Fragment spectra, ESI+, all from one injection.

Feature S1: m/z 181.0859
mz: 89.9325 RelativeIntensity: 81, mz: 95.0530 RelativeIntensity: 119, mz: 105.0321 RelativeIntensity: 1000 label: C7H5O+ (C3H8O2 lost), mz: 105.0911 RelativeIntensity: 52, mz: 106.0355 RelativeIntensity: 100, mz: 123.0436 RelativeIntensity: 156 label: C7H7O2+ (C3H6O lost), mz: 123.9759 RelativeIntensity: 79, mz: 124.0494 RelativeIntensity: 113, mz: 125.0650 RelativeIntensity: 117, mz: 159.9771 RelativeIntensity: 57, mz: 163.0095 RelativeIntensity: 98, mz: 163.0464 RelativeIntensity: 120, mz: 163.0707 RelativeIntensity: 180, mz: 163.1231 RelativeIntensity: 70, mz: 163.9683 RelativeIntensity: 31, mz: 164.0847 RelativeIntensity: 70, mz: 165.0989 RelativeIntensity: 81, mz: 181.0880 RelativeIntensity: 186 label: C10H13O3+ precursor
Annotation: Likely formula C10H12O3 ([M+H]+, ion C10H13O3+). Confidence 0.74. Retention 205 s.
Ranked candidates for C10H12O3 [M+H]+: 2-hydroxypropyl benzoate, CC(O)COC(=O)c1ccccc1: 38%; 6-prop-1-en-2-yloxycyclohexa-1,5-diene-1-carboxylic acid, C=C(C)OC1=CCCC=C1C(=O)O: 4%; something else: 58%

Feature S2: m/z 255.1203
mz: 95.0404 RelativeIntensity: 85, mz: 105.0352 RelativeIntensity: 189 label: C7H5O+ (C6H14O4 lost), mz: 125.0920 RelativeIntensity: 96, mz: 149.0299 RelativeIntensity: 121, mz: 149.0597 RelativeIntensity: 1000 label: C9H9O2+ (C4H10O3 lost), mz: 163.0703 RelativeIntensity: 200, mz: 169.0770 RelativeIntensity: 78, mz: 191.1411 RelativeIntensity: 78, mz: 195.1267 RelativeIntensity: 71, mz: 197.0172 RelativeIntensity: 67, mz: 219.1017 RelativeIntensity: 78 label: C13H15O3+ (2 H2O lost), mz: 220.2241 RelativeIntensity: 76, mz: 221.1482 RelativeIntensity: 66, mz: 235.0497 RelativeIntensity: 102, mz: 237.1034 RelativeIntensity: 100, mz: 237.2159 RelativeIntensity: 66, mz: 239.1214 RelativeIntensity: 84, mz: 255.1213 RelativeIntensity: 116 label: C13H19O5+ precursor
Annotation: Tentative composition C13H19O5+. This scan alone may not settle the call. Confidence 0.79. Retention 207 s.

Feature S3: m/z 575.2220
mz: 233.0741 RelativeIntensity: 97, mz: 261.1107 RelativeIntensity: 100, mz: 277.1141 RelativeIntensity: 71, mz: 287.0554 RelativeIntensity: 34, mz: 337.0595 RelativeIntensity: 35, mz: 337.0990 RelativeIntensity: 260, mz: 338.1009 RelativeIntensity: 39, mz: 365.1344 RelativeIntensity: 1000 label: C20H22NaO5+, mz: 366.1347 RelativeIntensity: 193, mz: 367.1435 RelativeIntensity: 83
Annotation: Likely formula C31H36O9 ([M+Na]+, ion C31H36NaO9+). This scan alone may not settle the call. Confidence 0.74. Retention 207 s.

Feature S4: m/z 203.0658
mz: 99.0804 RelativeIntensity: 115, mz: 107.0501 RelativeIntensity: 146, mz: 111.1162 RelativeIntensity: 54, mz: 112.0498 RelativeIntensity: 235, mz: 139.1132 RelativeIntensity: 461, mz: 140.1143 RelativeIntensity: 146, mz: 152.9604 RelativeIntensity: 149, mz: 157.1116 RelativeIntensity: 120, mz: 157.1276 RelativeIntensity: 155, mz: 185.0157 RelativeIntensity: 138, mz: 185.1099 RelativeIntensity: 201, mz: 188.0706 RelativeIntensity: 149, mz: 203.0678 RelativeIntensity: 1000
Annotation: Tentative composition C10H12NaO3+. This ion alone may not settle the call. Retention 210 s.

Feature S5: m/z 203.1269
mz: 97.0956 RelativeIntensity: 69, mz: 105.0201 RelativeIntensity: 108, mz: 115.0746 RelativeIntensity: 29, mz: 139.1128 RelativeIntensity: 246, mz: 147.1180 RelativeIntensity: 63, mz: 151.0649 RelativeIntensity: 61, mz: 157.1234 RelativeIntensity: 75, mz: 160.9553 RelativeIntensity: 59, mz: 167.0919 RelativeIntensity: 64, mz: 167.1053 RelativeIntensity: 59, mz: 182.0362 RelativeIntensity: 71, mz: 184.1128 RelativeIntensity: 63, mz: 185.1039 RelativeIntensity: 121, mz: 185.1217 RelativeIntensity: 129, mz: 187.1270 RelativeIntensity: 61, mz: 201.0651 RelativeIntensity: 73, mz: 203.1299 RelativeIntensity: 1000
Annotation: Tentative composition C10H19O4+. Retention 211 s.

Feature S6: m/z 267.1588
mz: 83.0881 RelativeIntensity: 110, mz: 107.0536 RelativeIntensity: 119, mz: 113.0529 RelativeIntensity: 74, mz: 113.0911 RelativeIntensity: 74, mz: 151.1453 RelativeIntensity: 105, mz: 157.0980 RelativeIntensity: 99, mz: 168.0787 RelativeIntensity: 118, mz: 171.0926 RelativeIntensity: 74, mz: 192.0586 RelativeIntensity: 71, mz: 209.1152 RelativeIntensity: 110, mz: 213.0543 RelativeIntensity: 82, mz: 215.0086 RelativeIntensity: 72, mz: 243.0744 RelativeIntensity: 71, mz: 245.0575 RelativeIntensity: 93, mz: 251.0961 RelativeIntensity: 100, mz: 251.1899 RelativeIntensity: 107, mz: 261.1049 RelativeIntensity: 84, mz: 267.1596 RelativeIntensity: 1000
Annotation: Tentative composition C15H23O4+. This scan alone may not settle the call. Retention 212 s.

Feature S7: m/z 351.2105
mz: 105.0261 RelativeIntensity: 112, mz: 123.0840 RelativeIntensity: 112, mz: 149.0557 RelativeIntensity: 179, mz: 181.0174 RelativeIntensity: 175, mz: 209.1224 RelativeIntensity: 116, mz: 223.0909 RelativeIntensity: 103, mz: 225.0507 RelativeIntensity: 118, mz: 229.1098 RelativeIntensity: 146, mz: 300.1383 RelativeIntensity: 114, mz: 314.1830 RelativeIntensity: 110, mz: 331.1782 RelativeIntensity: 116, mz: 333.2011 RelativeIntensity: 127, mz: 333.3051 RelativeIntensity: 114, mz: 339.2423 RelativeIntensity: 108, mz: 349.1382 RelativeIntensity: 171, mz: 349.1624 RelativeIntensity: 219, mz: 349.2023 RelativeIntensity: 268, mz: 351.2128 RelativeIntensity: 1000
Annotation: Tentative composition C18H32NaO5+. This ion alone may not settle the call. Retention 212 s.

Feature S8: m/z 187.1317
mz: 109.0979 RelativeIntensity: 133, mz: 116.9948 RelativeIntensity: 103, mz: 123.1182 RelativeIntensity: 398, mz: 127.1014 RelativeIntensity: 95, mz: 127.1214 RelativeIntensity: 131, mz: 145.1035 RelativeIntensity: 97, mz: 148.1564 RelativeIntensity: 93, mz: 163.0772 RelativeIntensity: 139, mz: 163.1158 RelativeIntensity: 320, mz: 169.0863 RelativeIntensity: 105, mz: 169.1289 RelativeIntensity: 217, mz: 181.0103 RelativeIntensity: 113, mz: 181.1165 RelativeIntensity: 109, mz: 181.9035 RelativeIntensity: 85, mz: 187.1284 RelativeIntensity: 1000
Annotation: Fragments with one fitting formula: 127.1214 C7H15N2+. Formula: undetermined. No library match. Retention 213 s.

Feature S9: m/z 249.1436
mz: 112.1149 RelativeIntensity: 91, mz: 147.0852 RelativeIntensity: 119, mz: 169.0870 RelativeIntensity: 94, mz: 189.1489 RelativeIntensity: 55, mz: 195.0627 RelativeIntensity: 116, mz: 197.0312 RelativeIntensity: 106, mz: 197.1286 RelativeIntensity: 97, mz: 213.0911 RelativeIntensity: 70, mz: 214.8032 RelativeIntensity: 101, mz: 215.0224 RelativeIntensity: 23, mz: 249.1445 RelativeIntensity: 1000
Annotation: Tentative composition C13H22NaO3+. This ion alone may not settle the call. Retention 217 s.

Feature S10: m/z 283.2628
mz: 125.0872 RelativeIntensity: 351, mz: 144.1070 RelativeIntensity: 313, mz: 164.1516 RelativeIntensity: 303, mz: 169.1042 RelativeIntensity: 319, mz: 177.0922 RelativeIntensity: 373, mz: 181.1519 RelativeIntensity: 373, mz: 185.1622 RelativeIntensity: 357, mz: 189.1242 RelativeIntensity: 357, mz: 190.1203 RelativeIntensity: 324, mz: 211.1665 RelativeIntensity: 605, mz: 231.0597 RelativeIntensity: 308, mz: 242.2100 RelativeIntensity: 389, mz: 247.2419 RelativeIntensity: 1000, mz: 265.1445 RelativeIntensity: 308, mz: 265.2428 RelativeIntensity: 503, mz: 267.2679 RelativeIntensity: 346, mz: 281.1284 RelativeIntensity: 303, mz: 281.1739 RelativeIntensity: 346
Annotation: Tentative composition C18H35O2+. Some main peaks are unassigned, so the spectrum may be mixed. Retention 218 s.

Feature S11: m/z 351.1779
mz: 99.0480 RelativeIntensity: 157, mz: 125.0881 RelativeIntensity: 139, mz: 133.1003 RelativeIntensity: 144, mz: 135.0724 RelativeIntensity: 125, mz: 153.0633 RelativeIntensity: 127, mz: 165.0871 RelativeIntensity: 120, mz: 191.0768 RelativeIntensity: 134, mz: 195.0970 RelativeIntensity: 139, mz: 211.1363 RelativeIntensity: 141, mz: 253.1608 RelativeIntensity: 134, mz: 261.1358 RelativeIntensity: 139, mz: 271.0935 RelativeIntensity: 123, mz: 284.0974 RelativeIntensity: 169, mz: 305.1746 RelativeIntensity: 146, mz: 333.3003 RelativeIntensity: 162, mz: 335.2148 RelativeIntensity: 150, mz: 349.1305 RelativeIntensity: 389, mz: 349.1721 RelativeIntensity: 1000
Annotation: Losses from the precursor: CH2O2 to 305.1746. Formula: undetermined. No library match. Retention 221 s.

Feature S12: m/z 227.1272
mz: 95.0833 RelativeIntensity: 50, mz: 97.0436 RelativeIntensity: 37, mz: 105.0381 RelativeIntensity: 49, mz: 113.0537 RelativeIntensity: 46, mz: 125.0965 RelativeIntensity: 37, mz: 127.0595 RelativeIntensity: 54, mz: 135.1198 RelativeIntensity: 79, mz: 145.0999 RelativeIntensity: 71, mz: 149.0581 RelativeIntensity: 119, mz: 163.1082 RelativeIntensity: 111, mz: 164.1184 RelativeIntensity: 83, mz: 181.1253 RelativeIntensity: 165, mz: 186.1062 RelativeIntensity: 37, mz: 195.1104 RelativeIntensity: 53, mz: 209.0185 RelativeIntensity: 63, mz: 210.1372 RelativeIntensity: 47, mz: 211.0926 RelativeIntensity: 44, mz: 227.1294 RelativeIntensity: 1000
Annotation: Tentative composition C12H19O4+. Retention 221 s.

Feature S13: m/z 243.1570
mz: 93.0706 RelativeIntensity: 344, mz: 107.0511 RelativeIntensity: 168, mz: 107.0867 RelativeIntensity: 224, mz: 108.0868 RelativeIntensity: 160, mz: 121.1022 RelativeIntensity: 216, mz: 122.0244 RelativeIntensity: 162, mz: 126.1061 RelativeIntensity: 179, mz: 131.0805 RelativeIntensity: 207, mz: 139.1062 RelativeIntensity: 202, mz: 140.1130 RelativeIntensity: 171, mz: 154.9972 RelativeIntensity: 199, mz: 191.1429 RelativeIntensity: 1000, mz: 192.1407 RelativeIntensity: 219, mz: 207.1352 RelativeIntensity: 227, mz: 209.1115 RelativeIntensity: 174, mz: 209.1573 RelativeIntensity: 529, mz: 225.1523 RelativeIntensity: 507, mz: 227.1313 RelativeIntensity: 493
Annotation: Tentative composition C13H23O4+. This scan alone may not settle the call. Some main peaks are unassigned, so the spectrum may be mixed. Retention 222 s.

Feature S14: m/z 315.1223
mz: 105.0339 RelativeIntensity: 100 label: C7H5O+ benzoyl, mz: 107.0489 RelativeIntensity: 107 label: C7H7O+, mz: 133.0626 RelativeIntensity: 78, mz: 149.0124 RelativeIntensity: 39, mz: 149.0586 RelativeIntensity: 1000 label: C9H9O2+ (C9H10O3 lost), mz: 150.0642 RelativeIntensity: 130, mz: 297.1472 RelativeIntensity: 50, mz: 313.1508 RelativeIntensity: 33
Annotation: [M+H]+ of C18H18O5, probably Diethylene glycol dibenzoate, O=C(OCCOCCOC(=O)c1ccccc1)c1ccccc1. This scan alone may not settle the call. Confidence 0.84. Retention 223 s.
Ranked candidates for C18H18O5 [M+H]+: Diethylene glycol dibenzoate, O=C(OCCOCCOC(=O)c1ccccc1)c1ccccc1: 84%; something else: 16%

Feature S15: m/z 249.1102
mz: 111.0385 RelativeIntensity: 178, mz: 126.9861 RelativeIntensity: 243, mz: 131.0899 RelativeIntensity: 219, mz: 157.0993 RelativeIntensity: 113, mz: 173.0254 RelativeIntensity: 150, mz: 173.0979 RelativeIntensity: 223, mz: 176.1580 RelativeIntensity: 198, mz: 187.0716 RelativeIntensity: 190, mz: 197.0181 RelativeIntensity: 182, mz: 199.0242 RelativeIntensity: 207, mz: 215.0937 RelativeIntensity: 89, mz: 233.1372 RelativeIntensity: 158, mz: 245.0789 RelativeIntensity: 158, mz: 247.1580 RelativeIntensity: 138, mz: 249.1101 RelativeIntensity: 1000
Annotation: Tentative composition C12H18NaO4+. This ion alone may not settle the call. Retention 223 s.

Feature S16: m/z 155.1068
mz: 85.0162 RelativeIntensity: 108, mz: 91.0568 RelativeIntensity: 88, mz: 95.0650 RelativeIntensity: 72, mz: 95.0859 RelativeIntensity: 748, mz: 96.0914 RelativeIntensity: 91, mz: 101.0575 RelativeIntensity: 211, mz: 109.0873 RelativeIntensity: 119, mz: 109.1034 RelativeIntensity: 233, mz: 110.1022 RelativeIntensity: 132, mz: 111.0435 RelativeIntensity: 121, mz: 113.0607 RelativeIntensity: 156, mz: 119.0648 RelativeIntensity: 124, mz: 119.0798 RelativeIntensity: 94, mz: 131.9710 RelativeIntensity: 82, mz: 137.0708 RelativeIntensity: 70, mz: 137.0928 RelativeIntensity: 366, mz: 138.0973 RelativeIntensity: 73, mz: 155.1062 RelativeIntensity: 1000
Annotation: The ion is C9H15O2+. Retention 224 s.

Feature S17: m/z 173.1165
mz: 91.0565 RelativeIntensity: 46, mz: 94.0753 RelativeIntensity: 34, mz: 95.0459 RelativeIntensity: 67, mz: 95.0892 RelativeIntensity: 162, mz: 101.0463 RelativeIntensity: 62, mz: 109.0990 RelativeIntensity: 82, mz: 109.8419 RelativeIntensity: 42, mz: 113.0574 RelativeIntensity: 60, mz: 119.0484 RelativeIntensity: 46, mz: 122.0192 RelativeIntensity: 56, mz: 132.0970 RelativeIntensity: 54, mz: 137.0769 RelativeIntensity: 40, mz: 137.0967 RelativeIntensity: 90 label: C9H13O+ (2 H2O lost), mz: 138.0962 RelativeIntensity: 69, mz: 155.0847 RelativeIntensity: 188, mz: 155.1083 RelativeIntensity: 1000 label: C9H15O2+ (H2O lost), mz: 156.0951 RelativeIntensity: 45, mz: 156.1127 RelativeIntensity: 47
Annotation: Likely formula C9H16O3 ([M+H]+, ion C9H17O3+). This scan alone may not settle the call. Confidence 0.86. Retention 224 s.
Ranked candidates for C9H16O3 [M+H]+: 4-oxononanoic acid, CCCCCC(=O)CCC(=O)O: 16%; 6-(2-hydroxybutyl)oxan-2-one, CCC(O)CC1CCCC(=O)O1: 5%; something else: 79%

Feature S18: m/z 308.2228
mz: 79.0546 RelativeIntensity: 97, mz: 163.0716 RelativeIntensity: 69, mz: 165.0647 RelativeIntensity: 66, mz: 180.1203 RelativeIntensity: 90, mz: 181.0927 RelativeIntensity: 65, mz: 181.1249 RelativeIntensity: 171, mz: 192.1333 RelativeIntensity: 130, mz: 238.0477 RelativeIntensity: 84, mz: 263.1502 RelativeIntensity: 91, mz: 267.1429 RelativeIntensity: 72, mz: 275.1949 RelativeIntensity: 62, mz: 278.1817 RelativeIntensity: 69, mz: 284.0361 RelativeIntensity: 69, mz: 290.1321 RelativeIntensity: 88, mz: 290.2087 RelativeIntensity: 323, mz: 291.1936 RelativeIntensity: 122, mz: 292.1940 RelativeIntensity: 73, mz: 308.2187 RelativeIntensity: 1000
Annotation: Tentative composition C18H30NO3+. Retention 225 s.

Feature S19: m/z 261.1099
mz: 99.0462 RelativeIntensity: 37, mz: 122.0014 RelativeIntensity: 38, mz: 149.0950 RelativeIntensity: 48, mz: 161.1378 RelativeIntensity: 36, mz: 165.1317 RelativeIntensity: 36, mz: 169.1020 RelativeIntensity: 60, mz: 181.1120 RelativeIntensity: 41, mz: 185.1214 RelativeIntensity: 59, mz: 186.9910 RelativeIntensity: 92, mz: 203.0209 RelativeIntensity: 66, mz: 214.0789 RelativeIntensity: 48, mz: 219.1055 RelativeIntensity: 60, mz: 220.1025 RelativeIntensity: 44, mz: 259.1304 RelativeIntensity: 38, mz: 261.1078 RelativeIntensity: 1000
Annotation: The ion is C13H18NaO4+. This ion alone may not settle the call. Retention 227 s.

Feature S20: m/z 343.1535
mz: 105.0327 RelativeIntensity: 180 label: C7H5O+, mz: 111.0725 RelativeIntensity: 54, mz: 137.0941 RelativeIntensity: 54, mz: 153.0946 RelativeIntensity: 34, mz: 155.0455 RelativeIntensity: 40, mz: 163.0750 RelativeIntensity: 1000 label: C10H11O2+ (C10H12O3 lost), mz: 164.0764 RelativeIntensity: 215, mz: 181.0555 RelativeIntensity: 42, mz: 183.1066 RelativeIntensity: 31, mz: 193.0716 RelativeIntensity: 35, mz: 199.1440 RelativeIntensity: 40, mz: 203.1388 RelativeIntensity: 39, mz: 265.2194 RelativeIntensity: 40, mz: 287.1585 RelativeIntensity: 31, mz: 309.2219 RelativeIntensity: 41, mz: 323.1744 RelativeIntensity: 48, mz: 325.1954 RelativeIntensity: 33, mz: 341.1719 RelativeIntensity: 40
Annotation: Tentatively Di(propylene glycol) dibenzoate, CC(COCC(C)OC(=O)c1ccccc1)OC(=O)c1ccccc1 (C20H22O5, [M+H]+). Confidence 0.60. Retention 227 s.
Ranked candidates for C20H22O5 [M+H]+: Di(propylene glycol) dibenzoate, CC(COCC(C)OC(=O)c1ccccc1)OC(=O)c1ccccc1: 60%; 2-(2-benzoyloxypropoxy)propyl benzoate, CC(COC(=O)c1ccccc1)OCC(C)OC(=O)c1ccccc1: 8%; 3-(3-benzoyloxypropoxy)propyl benzoate, O=C(OCCCOCCCOC(=O)c1ccccc1)c1ccccc1: 5%; something else: 27%

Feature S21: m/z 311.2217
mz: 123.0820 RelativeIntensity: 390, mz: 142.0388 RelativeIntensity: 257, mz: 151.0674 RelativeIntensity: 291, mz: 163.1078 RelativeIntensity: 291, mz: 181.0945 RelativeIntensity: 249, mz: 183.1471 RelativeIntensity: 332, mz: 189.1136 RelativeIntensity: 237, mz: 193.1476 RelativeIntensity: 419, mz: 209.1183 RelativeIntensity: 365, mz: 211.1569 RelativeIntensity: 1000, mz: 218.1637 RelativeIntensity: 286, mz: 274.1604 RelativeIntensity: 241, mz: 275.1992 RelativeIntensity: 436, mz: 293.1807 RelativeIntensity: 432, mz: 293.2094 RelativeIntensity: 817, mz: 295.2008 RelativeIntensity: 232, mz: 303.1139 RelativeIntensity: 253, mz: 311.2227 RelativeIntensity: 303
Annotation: Tentative composition C18H31O4+. This scan alone may not settle the call. Some main peaks are unassigned, so the spectrum may be mixed. Retention 229 s.

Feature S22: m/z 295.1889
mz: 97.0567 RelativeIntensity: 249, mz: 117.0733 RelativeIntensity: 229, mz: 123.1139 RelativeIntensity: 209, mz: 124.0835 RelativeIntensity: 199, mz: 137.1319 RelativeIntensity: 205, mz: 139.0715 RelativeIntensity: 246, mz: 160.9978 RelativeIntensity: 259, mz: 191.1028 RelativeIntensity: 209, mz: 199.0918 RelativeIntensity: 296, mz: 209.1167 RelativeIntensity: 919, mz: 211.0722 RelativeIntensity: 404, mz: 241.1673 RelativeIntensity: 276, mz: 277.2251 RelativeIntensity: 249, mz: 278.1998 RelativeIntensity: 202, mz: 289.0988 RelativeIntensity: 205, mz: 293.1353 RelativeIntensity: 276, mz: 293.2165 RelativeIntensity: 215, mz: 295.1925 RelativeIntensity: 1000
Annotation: Tentative composition C17H27O4+. This scan alone may not settle the call. Some main peaks are unassigned, so the spectrum may be mixed. Retention 231 s.

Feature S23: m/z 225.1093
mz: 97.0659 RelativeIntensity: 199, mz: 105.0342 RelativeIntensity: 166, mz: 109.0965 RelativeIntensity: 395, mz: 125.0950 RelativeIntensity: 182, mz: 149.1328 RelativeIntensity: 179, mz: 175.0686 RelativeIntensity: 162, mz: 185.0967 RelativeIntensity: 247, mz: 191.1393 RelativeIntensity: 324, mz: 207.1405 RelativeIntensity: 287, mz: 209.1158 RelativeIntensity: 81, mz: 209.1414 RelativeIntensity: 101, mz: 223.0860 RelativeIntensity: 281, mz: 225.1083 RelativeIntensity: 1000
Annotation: The ion is C10H18NaO4+. This ion alone may not settle the call. Retention 232 s.

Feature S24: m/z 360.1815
mz: 97.1014 RelativeIntensity: 62 label: C7H13+, mz: 105.0336 RelativeIntensity: 76 label: C7H5O+, mz: 107.0779 RelativeIntensity: 60, mz: 123.0452 RelativeIntensity: 70 label: C7H7O2+, mz: 163.0746 RelativeIntensity: 1000 label: C10H11O2+ (C10H15NO3 lost), mz: 164.0730 RelativeIntensity: 206, mz: 167.0411 RelativeIntensity: 67, mz: 177.0490 RelativeIntensity: 83, mz: 181.0545 RelativeIntensity: 60, mz: 193.1322 RelativeIntensity: 55, mz: 195.0191 RelativeIntensity: 56, mz: 247.1079 RelativeIntensity: 58, mz: 282.1068 RelativeIntensity: 63, mz: 321.1257 RelativeIntensity: 64, mz: 324.1814 RelativeIntensity: 72, mz: 325.2075 RelativeIntensity: 67, mz: 341.1833 RelativeIntensity: 85, mz: 343.1793 RelativeIntensity: 80
Annotation: Likely Di(propylene glycol) dibenzoate, CC(COCC(C)OC(=O)c1ccccc1)OC(=O)c1ccccc1 or a close isomer (C20H22O5, [M+NH4]+). This scan alone may not settle the call. Confidence 0.78. Retention 232 s.
Ranked candidates for C20H22O5 [M+NH4]+: Di(propylene glycol) dibenzoate, CC(COCC(C)OC(=O)c1ccccc1)OC(=O)c1ccccc1: 46%; 2-(2-benzoyloxypropoxy)propyl benzoate, CC(COC(=O)c1ccccc1)OCC(C)OC(=O)c1ccccc1: 19%; 2-(1-benzoyloxypropan-2-yloxy)propyl benzoate, CC(COC(=O)c1ccccc1)OC(C)COC(=O)c1ccccc1: 9%; 3-(3-benzoyloxypropoxy)propyl benzoate, O=C(OCCCOCCCOC(=O)c1ccccc1)c1ccccc1: 8%; something else: 18%

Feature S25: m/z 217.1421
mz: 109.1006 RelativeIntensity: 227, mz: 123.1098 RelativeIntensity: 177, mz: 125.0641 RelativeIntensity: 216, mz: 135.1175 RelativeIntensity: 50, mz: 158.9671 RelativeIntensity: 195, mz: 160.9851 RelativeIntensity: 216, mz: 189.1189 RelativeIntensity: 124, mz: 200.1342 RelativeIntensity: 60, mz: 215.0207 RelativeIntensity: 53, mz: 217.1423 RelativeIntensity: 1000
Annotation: The ion is C11H21O4+. This scan alone may not settle the call. Retention 234 s.

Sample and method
Organism: Homo sapiens
Instrument: maXis
Extract: 80% methanol
Method: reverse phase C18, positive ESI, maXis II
Treatment: decomposition of donor body outdoors
Material: skin swab
Clinical group: deceased
Project: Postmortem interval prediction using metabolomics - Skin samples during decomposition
